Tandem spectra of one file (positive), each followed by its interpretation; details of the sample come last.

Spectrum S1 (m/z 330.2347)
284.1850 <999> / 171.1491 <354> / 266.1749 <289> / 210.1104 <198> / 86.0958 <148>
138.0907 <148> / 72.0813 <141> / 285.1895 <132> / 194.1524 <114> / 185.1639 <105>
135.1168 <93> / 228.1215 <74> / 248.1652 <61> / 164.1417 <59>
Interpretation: Small ions: 86.0958 C5H12N+, 72.0813 C4H10N+. tR 200 s.

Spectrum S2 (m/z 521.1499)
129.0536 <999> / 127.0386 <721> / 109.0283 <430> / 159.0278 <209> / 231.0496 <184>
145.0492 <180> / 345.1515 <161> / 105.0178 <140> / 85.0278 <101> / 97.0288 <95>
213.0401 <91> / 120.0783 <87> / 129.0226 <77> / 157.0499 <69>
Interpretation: C21H29O15+; most likely C21H28O15 as [M+H]+. No structure assigned. Estimated probability 0.74. tR 211 s.
Fragment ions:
85.0278 C4H5O2+
97.0288 C5H5O2+
105.0178 C3H5O4+
109.0283 C6H5O2+
127.0386 C6H7O3+
129.0536 C6H9O3+
145.0492 C6H9O4+
157.0499 C7H9O4+
159.0278 C6H7O5+
231.0496 C9H11O7+
345.1515 C16H25O8+ (C5H4O7 lost)

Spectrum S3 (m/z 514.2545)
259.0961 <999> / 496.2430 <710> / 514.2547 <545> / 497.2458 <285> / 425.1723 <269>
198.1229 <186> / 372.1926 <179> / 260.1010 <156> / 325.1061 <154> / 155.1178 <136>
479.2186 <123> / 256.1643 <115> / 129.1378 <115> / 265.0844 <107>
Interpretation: Tentative composition C27H36N3O7+. Estimated probability 0.65. tR 202 s.
Fragment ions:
129.1378 C7H17N2+
155.1178 C8H15N2O+
198.1229 C9H16N3O2+
256.1643 C12H22N3O3+
259.0961 C15H15O4+
265.0844 C17H13O3+
325.1061 C19H17O5+ (C8H19N3O2 lost)
372.1926 C22H28O5+•
479.2186 C27H31N2O6+ (H2O + NH3 lost)
496.2430 C27H34N3O6+ (H2O lost)
514.2547 C27H36N3O7+ precursor

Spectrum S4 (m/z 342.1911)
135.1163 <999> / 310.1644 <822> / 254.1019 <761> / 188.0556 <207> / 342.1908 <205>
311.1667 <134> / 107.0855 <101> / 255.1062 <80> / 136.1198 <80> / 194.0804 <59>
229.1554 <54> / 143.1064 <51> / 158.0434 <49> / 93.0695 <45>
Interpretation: Tentative composition C17H28NO6+. Estimated probability 0.78. tR 210 s.
Fragment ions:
93.0695 C7H9+
107.0855 C8H11+
135.1163 C10H15+
143.1064 C8H15O2+ (C9H13NO4 lost)
158.0434 C6H8NO4+ (C11H20O2 lost)
188.0556 C7H10NO5+ (C10H18O lost)
194.0804 C10H12NO3+ (C7H16O3 lost)
254.1019 C12H16NO5+ (C5H12O lost)
310.1644 C16H24NO5+ (CH4O lost)
342.1908 C17H28NO6+ precursor

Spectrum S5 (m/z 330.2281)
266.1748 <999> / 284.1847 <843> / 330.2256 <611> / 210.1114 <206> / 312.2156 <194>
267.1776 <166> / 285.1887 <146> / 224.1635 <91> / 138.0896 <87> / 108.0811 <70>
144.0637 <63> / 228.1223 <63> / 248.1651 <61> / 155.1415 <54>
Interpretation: Tentative composition C17H32NO5+. Estimated probability 0.54. tR 233 s.
Fragment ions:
108.0811 C7H10N+
155.1415 C10H19O+ (C7H13NO4 lost)
224.1635 C13H22NO2+ (C4H10O3 lost)
228.1223 C11H18NO4+ (C6H14O lost)
266.1748 C15H24NO3+ (C2H8O2 lost)
284.1847 C15H26NO4+ (C2H6O lost)
312.2156 C17H30NO4+ (H2O lost)
330.2256 C17H32NO5+ precursor

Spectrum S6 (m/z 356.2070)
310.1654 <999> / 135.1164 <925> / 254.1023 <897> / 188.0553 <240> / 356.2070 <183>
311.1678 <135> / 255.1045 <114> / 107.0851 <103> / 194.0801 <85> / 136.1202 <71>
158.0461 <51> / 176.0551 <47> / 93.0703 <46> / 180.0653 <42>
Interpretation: C18H30NO6+; most likely C18H29NO6 as [M+H]+. No structure assigned. Estimated probability 0.77. tR 235 s.
Fragment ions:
93.0703 C7H9+
107.0851 C8H11+
135.1164 C10H15+
176.0551 C6H10NO5+ (C12H20O lost)
180.0653 C9H10NO3+ (C9H20O3 lost)
188.0553 C7H10NO5+ (C11H20O lost)
194.0801 C10H12NO3+ (C8H18O3 lost)
254.1023 C12H16NO5+ (C6H14O lost)
310.1654 C16H24NO5+ (C2H6O lost)
356.2070 C18H30NO6+ precursor

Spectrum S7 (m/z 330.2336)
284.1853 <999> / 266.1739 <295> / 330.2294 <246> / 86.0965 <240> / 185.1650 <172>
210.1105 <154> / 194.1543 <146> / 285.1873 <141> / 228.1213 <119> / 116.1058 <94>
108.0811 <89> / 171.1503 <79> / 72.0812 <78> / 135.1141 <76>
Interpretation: Small ions: 108.0811 C7H10N+, 86.0965 C5H12N+, 72.0812 C4H10N+. tR 203 s.

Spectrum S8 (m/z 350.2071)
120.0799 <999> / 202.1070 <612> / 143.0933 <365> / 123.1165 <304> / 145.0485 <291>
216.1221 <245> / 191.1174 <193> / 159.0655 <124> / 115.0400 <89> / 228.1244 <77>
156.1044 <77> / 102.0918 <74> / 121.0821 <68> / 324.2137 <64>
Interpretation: C18H28N3O4+; most likely C18H27N3O4 as [M+H]+. No structure assigned. Estimated probability 0.84. tR 227 s.
Fragment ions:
102.0918 C5H12NO+
120.0799 C8H10N+
123.1165 C9H15+
145.0485 C6H9O4+
159.0655 C7H11O4+ (C11H17N3 lost)
191.1174 C11H15N2O+ (C7H13NO3 lost)
202.1070 C9H16NO4+ (C9H12N2 lost)
216.1221 C10H18NO4+ (C8H10N2 lost)

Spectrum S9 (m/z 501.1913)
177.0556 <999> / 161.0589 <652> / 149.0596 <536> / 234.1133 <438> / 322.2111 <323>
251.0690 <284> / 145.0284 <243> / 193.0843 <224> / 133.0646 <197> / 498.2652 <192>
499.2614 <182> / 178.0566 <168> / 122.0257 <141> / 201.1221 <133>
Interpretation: No annotation. tR 229 s.

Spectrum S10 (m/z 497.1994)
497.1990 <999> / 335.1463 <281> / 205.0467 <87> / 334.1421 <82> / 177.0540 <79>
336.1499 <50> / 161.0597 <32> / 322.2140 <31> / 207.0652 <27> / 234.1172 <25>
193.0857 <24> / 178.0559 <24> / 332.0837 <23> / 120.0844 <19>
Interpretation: C22H34NaO11+; most likely C22H34O11 as [M+Na]+. No structure assigned. Estimated probability 0.76. tR 258 s.
Fragment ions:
161.0597 C10H9O2+
177.0540 C10H9O3+
193.0857 C11H13O3+
205.0467 C9H10NaO4+
207.0652 C11H11O4+
322.2140 C19H30O4+•
335.1463 C16H24NaO6+ (C6H10O5 lost)
497.1990 C22H34NaO11+ precursor

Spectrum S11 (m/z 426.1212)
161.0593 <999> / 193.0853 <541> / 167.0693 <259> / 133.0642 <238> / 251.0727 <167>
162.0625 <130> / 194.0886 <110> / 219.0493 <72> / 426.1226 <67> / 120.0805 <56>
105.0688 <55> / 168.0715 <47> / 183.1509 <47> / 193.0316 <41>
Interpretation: Tentative composition C19H24NO8S+. This ion alone may not settle the call. Estimated probability 0.82. tR 220 s.
Fragment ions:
105.0688 C8H9+
120.0805 C8H10N+
133.0642 C9H9O+
161.0593 C10H9O2+
167.0693 C9H11O3+
193.0316 C10H9O2S+
193.0853 C11H13O3+
219.0493 C8H11O7+
251.0727 C13H15O3S+ (C6H9NO5 lost)
426.1226 C19H24NO8S+ precursor

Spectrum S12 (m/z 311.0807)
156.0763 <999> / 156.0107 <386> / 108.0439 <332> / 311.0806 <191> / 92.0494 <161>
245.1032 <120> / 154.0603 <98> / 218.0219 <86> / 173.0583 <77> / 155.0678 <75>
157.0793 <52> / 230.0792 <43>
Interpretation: [M+H]+ of C12H14N4O4S, probably Sulfadimethoxine, COc1cc(NS(=O)(=O)c2ccc(N)cc2)nc(OC)n1. Estimated probability 0.79. tR 261 s.
Fragment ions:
92.0494 C6H6N+ from *c1ccc(N)cc1
108.0439 C6H6NO+
154.0603 C6H8N3O2+ from *Nc1cc(OC)nc(OC)n1
156.0107 C6H6NO2S+ from *S(=O)(=O)c1ccc(N)cc1
156.0763 C6H10N3O2+ from *Nc1cc(OC)nc(OC)n1
218.0219 C6H8N3O4S+ from *S(=O)(=O)Nc1cc(OC)nc(OC)n1
245.1032 C12H13N4O2+ (H2O2S lost)
311.0806 C12H15N4O4S+ precursor
Possible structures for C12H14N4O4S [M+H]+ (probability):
Sulfadimethoxine, COc1cc(NS(=O)(=O)c2ccc(N)cc2)nc(OC)n1: 0.79
sulphamoprine, COc1cc(OC)nc(NS(=O)(=O)c2ccc(N)cc2)n1: 0.09
Sulfadoxine, COc1ncnc(NS(=O)(=O)c2ccc(N)cc2)c1OC: 0.05
none of these: 0.07

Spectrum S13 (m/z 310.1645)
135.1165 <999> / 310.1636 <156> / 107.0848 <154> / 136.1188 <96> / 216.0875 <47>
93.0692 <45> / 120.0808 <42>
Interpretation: Tentative composition C16H24NO5+. Estimated probability 0.53. tR 218 s.
Fragment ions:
93.0692 C7H9+
107.0848 C8H11+
120.0808 C8H10N+ (C8H14O5 lost)
135.1165 C10H15+ (C6H9NO5 lost)
310.1636 C16H24NO5+ precursor

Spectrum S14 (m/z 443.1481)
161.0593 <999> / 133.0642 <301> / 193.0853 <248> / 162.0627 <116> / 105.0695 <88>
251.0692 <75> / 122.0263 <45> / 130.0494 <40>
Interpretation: C19H27N2O8S+; most likely C19H26N2O8S as [M+H]+. No structure assigned. Estimated probability 0.88. tR 217 s.
Fragment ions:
105.0695 C8H9+
122.0263 C3H8NO2S+
130.0494 C5H8NO3+
133.0642 C9H9O+
161.0593 C10H9O2+
193.0853 C11H13O3+
Possible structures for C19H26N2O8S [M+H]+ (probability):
N-gamma-glutamyl-S-sinapyl-cysteine, COc1cc(C=CCSCC(NC(=O)CCC(N)C(=O)O)C(=O)O)cc(OC)c1O: 0.27
none of these: 0.73

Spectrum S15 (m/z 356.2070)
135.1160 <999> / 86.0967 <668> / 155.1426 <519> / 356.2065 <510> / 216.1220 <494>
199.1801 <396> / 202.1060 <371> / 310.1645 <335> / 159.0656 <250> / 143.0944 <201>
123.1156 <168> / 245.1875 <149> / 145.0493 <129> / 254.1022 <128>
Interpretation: C18H30NO6+; most likely C18H29NO6 as [M+H]+. No structure assigned. This scan alone may not settle the call. Estimated probability 0.73. tR 245 s.
Fragment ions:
86.0967 C5H12N+
123.1156 C9H15+
135.1160 C10H15+
145.0493 C6H9O4+
155.1426 C10H19O+
159.0656 C7H11O4+ (C11H19NO2 lost)
202.1060 C9H16NO4+ (C9H14O2 lost)
216.1220 C10H18NO4+ (C8H12O2 lost)
254.1022 C12H16NO5+ (C6H14O lost)
310.1645 C16H24NO5+ (C2H6O lost)
356.2065 C18H30NO6+ precursor

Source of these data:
Source given for the study: food metagenome
Mass spectrometer: maXis
Food category: beverage_nonalcoholic
Setting: liquid
Material: beverage
Extract: ethanol-water (9:1)
Method: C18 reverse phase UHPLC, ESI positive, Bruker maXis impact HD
Data set: GFOP - Food - Beverage - Data set 1
Keywords: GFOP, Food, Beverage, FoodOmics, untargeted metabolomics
